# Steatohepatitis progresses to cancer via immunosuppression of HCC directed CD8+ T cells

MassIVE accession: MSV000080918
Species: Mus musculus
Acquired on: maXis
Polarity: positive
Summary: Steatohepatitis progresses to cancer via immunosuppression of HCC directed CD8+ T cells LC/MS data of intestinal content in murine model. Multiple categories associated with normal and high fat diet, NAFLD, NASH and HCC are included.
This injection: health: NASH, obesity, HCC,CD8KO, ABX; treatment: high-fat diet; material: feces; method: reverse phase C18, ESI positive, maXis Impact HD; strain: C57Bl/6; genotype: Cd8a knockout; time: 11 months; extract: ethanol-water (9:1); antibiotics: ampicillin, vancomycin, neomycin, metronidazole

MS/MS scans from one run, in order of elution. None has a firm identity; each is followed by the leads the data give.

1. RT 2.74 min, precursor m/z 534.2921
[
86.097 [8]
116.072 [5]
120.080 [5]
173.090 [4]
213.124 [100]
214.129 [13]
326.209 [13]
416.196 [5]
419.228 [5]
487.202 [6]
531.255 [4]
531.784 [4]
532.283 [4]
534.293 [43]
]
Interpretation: Fragment formulas: 213.124 C10H17N2O3+, 120.080 C8H10N+, 86.097 C5H12N+. Ion C26H40N5O7+, likely [M+H]+ of C26H39N5O7; structure open. Likely class: Polypeptides. (p = 0.80)

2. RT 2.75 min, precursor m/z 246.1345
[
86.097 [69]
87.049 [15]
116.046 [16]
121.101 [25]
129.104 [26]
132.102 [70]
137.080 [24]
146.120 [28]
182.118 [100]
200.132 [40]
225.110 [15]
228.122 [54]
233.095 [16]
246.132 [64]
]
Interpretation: Ion C11H20NO5+, likely [M+H]+ of C11H19NO5; structure open. Likely class: Carboxylic acids and derivatives. (p = 0.83).
Chance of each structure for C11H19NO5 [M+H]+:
2-(4-carboxybutanoylamino)-4-methylpentanoic acid, CC(C)CC(NC(=O)CCCC(=O)O)C(=O)O: 0.06
CC(C)CC(NC(=O)C(C)CC(=O)O)C(=O)O: 0.06
not listed: 0.88

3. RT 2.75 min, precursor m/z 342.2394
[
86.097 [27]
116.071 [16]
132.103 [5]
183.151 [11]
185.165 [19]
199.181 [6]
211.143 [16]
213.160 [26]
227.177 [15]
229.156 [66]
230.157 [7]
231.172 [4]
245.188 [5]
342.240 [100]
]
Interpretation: Tentatively diprotin A, CCC(C)C(N)C(=O)N1CCCC1C(=O)NC(C(=O)O)C(C)CC or a related isomer (C17H31N3O4, [M+H]+). Likely class: Carboxylic acids and derivatives. (p = 0.61).
Chance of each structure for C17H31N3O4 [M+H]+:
diprotin A, CCC(C)C(N)C(=O)N1CCCC1C(=O)NC(C(=O)O)C(C)CC: 0.16
not listed: 0.84

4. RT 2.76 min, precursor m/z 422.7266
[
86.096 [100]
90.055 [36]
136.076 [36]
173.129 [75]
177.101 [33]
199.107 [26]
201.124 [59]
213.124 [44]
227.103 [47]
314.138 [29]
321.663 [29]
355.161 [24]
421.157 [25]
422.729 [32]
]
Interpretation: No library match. No formula scored well. Small ions: 90.055 C3H8NO2+, 86.096 C5H12N+.

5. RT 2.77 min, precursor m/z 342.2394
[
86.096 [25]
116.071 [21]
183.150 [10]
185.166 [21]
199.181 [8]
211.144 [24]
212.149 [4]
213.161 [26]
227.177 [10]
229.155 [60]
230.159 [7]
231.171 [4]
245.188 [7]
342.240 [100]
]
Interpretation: Tentatively diprotin A, CCC(C)C(N)C(=O)N1CCCC1C(=O)NC(C(=O)O)C(C)CC or a related isomer (C17H31N3O4, [M+H]+). Likely class: Carboxylic acids and derivatives. (p = 0.61).
Chance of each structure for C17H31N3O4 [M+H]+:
diprotin A, CCC(C)C(N)C(=O)N1CCCC1C(=O)NC(C(=O)O)C(C)CC: 0.16
not listed: 0.84

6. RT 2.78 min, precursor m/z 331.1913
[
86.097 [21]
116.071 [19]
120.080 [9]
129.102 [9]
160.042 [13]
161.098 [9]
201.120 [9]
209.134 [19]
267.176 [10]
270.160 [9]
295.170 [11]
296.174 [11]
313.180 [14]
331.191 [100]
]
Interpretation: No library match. No formula scored well. Precursor loses H2O to 313.180, 2 H2O to 295.170, CH2O2 + H2O to 267.176. Small ions: 116.071 C5H10NO2+, 86.097 C5H12N+.

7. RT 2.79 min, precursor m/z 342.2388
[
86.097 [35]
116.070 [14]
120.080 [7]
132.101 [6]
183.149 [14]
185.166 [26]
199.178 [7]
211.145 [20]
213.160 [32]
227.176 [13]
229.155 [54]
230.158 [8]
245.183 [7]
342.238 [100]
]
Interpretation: Tentatively diprotin A, CCC(C)C(N)C(=O)N1CCCC1C(=O)NC(C(=O)O)C(C)CC or a related isomer (C17H31N3O4, [M+H]+). Likely class: Carboxylic acids and derivatives. (p = 0.60).
Chance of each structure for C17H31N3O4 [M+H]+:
diprotin A, CCC(C)C(N)C(=O)N1CCCC1C(=O)NC(C(=O)O)C(C)CC: 0.15
not listed: 0.85

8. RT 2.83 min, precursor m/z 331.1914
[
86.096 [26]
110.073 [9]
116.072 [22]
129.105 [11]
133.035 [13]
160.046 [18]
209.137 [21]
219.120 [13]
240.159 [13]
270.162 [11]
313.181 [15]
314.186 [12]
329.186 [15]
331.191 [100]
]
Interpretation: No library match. No formula scored well. Precursor loses H2O to 313.181. Small ions: 116.072 C5H10NO2+, 86.096 C5H12N+.

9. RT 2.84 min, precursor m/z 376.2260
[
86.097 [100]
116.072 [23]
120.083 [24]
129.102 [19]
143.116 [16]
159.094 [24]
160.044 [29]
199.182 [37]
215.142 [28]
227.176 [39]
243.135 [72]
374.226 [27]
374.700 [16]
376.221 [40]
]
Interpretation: Tentatively Leu-Phe-Pro, CC(C)CC(N)C(=O)NC(Cc1ccccc1)C(=O)N1CCCC1C(=O)O or a related isomer (C20H29N3O4, [M+H]+). This scan alone may not settle the call. (p = 0.50)

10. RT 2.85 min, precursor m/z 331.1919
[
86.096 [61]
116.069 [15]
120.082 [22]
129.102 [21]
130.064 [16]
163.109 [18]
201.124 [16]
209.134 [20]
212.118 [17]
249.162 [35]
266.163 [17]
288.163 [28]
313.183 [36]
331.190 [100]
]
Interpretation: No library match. No formula scored well. Precursor loses H2O to 313.183. Small ions: 116.069 C5H10NO2+, 86.096 C5H12N+.

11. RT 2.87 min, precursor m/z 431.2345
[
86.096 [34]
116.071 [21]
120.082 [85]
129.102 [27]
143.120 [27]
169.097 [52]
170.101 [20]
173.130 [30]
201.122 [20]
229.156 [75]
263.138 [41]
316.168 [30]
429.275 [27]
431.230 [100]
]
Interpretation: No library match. No formula scored well. Small ions: 116.071 C5H10NO2+, 86.096 C5H12N+.

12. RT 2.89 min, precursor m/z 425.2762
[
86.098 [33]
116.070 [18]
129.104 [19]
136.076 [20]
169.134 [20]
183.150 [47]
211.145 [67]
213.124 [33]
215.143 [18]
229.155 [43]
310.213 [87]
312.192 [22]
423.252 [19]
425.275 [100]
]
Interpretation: Fragments: 310.213 C16H28N3O3+, 211.145 C11H19N2O2+, 183.150 C10H19N2O+. Tentative composition C21H37N4O5+. (p = 0.86)

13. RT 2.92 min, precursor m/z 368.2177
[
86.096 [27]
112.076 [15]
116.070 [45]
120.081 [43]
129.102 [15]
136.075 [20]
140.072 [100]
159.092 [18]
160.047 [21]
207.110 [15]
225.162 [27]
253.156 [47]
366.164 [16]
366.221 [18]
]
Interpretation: Ion C18H30N3O5+, likely [M+H]+ of C18H29N3O5; structure open. This scan alone may not settle the call. (p = 0.70)

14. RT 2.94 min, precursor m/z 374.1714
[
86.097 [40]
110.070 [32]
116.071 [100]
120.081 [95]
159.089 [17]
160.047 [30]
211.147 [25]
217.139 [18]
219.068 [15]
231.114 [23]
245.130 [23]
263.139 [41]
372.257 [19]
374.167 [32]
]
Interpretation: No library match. Ranked ion formulas (unconfirmed): C19H24N3O5+ (score 0.39, explains 84%). Precursor loses C5H7NO3 to 245.130. Small ions: 120.081 C8H10N+, 116.071 C5H10NO2+, 86.097 C5H12N+.

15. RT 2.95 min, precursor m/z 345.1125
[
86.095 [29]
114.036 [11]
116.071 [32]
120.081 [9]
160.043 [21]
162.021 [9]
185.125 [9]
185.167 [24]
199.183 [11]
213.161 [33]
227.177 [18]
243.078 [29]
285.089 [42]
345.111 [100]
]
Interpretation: Tentative composition C14H21N2O6S+. (p = 0.56)

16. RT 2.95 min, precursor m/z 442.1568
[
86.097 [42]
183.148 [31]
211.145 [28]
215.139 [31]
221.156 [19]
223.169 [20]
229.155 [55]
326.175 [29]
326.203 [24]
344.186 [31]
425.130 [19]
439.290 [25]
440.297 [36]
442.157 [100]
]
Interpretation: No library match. No formula scored well. Precursor loses NH3 to 425.130. Small ions: 86.097 C5H12N+.

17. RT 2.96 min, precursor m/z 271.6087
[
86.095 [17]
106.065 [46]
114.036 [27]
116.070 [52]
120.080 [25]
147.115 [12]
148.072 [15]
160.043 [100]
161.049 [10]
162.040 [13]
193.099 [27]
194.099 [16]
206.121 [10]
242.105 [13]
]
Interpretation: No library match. No formula scored well.

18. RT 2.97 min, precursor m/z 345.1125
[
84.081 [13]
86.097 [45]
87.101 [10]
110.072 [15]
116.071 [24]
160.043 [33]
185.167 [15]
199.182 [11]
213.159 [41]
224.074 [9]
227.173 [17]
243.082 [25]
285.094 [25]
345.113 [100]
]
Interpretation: Tentative composition C14H21N2O6S+. (p = 0.56)

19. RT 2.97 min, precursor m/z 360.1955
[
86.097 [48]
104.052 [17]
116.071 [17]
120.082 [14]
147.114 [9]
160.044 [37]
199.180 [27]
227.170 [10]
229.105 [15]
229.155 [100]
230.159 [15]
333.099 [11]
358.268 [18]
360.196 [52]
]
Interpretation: Tentative composition C16H30N3O4S+. This scan alone may not settle the call. (p = 0.73).
Chance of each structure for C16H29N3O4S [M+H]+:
Met-Pro-Ile, CCC(C)C(NC(=O)C1CCCN1C(=O)C(N)CCSC)C(=O)O: 0.24
Met-Pro-Leu, CSCCC(N)C(=O)N1CCCC1C(=O)NC(CC(C)C)C(=O)O: 0.05
not listed: 0.71

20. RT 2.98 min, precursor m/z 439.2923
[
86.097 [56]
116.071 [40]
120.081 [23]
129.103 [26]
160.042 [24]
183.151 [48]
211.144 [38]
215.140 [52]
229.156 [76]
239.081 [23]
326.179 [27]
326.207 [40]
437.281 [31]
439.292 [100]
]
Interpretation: Ion C22H39N4O5+, likely [M+H]+ of C22H38N4O5; structure open. Likely class: Polypeptides. This scan alone may not settle the call. (p = 0.91).
Chance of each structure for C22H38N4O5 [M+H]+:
CCC(C)C(N)C(=O)N1CCCC1C(=O)NC(CC(C)C)C(=O)N1CCCC1C(=O)O (in silico): 0.06
CC(C)CC(N)C(=O)N1CCCC1C(=O)NC(CC(C)C)C(=O)N1CCCC1C(=O)O (in silico): 0.06
CCC(C)C(NC(=O)C1CCCN1C(=O)C(N)CC(C)C)C(=O)N1CCCC1C(=O)O (in silico): 0.04
not listed: 0.84

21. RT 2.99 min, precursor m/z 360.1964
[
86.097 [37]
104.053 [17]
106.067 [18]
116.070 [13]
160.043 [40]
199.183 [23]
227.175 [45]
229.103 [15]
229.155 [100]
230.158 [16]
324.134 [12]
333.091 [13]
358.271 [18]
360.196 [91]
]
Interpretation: Peaks explained: 229.155 C11H21N2O3+, 227.175 C12H23N2O2+. Ion C16H30N3O4S+, likely [M+H]+ of C16H29N3O4S; structure open. (p = 0.77).
Chance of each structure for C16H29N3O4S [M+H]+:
Met-Pro-Ile, CCC(C)C(NC(=O)C1CCCN1C(=O)C(N)CCSC)C(=O)O: 0.15
Met-Pro-Leu, CSCCC(N)C(=O)N1CCCC1C(=O)NC(CC(C)C)C(=O)O: 0.05
not listed: 0.80

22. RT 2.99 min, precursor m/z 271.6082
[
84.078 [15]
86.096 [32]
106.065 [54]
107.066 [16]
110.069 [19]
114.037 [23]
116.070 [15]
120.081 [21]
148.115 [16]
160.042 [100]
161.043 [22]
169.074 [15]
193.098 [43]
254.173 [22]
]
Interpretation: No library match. No formula scored well.

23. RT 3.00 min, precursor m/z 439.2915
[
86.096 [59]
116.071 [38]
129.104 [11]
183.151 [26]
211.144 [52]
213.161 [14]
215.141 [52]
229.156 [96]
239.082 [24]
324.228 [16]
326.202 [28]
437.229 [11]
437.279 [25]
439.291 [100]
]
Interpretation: Main product ions: 211.144 C11H19N2O2+, 116.071 C5H10NO2+, 86.096 C5H12N+. Tentative composition C22H39N4O5+. (p = 0.58)

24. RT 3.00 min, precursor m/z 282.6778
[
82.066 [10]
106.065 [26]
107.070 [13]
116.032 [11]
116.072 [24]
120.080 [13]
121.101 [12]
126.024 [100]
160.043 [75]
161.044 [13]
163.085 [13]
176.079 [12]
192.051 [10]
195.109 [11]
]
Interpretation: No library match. No formula scored well. Small ions: 82.066 C5H8N+.

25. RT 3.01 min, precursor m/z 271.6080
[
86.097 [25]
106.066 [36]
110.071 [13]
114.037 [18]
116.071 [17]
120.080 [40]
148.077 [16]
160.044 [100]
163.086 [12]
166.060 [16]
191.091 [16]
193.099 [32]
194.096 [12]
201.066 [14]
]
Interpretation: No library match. No formula scored well.

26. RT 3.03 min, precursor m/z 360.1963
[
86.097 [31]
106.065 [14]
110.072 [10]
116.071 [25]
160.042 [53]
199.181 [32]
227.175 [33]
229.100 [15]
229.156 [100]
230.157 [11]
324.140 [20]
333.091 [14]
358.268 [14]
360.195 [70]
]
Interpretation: Ion C16H30N3O4S+, likely [M+H]+ of C16H29N3O4S; structure open. This scan alone may not settle the call. (p = 0.89)

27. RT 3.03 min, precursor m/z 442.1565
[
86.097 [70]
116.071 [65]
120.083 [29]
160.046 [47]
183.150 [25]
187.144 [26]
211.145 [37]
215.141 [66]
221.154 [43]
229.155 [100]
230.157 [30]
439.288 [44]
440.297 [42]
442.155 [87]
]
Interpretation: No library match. No formula scored well. Small ions: 116.071 C5H10NO2+, 86.097 C5H12N+.

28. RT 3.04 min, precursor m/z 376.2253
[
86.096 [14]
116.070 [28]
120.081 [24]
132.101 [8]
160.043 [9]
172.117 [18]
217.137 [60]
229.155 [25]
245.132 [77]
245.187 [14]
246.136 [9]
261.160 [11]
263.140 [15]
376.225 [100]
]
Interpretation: Tentative composition C20H30N3O4+. This scan alone may not settle the call. (p = 0.74).
Chance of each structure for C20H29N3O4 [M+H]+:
Ile-Phe-Pro, CCC(C)C(N)C(=O)NC(Cc1ccccc1)C(=O)N1CCCC1C(=O)O: 0.09
Leu-Phe-Pro, CC(C)CC(N)C(=O)NC(Cc1ccccc1)C(=O)N1CCCC1C(=O)O: 0.09
Phe-Leu-Pro, CC(C)CC(NC(=O)C(N)Cc1ccccc1)C(=O)N1CCCC1C(=O)O: 0.06
Phe-Ile-Pro, CCC(C)C(NC(=O)C(N)Cc1ccccc1)C(=O)N1CCCC1C(=O)O: 0.05
Phe-Pro-Ile, CCC(C)C(NC(=O)C1CCCN1C(=O)C(N)Cc1ccccc1)C(=O)O: 0.05
not listed: 0.66

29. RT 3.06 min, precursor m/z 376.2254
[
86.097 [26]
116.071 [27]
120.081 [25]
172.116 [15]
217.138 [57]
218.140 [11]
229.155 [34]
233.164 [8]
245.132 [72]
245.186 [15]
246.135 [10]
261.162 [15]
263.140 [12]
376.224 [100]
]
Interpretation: Ion C20H30N3O4+, likely [M+H]+ of C20H29N3O4; structure open. This scan alone may not settle the call. (p = 0.72).
Chance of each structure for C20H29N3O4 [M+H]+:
Ile-Phe-Pro, CCC(C)C(N)C(=O)NC(Cc1ccccc1)C(=O)N1CCCC1C(=O)O: 0.10
Leu-Phe-Pro, CC(C)CC(N)C(=O)NC(Cc1ccccc1)C(=O)N1CCCC1C(=O)O: 0.10
Phe-Leu-Pro, CC(C)CC(NC(=O)C(N)Cc1ccccc1)C(=O)N1CCCC1C(=O)O: 0.07
Phe-Ile-Pro, CCC(C)C(NC(=O)C(N)Cc1ccccc1)C(=O)N1CCCC1C(=O)O: 0.06
Phe-Pro-Ile, CCC(C)C(NC(=O)C1CCCN1C(=O)C(N)Cc1ccccc1)C(=O)O: 0.05
not listed: 0.62
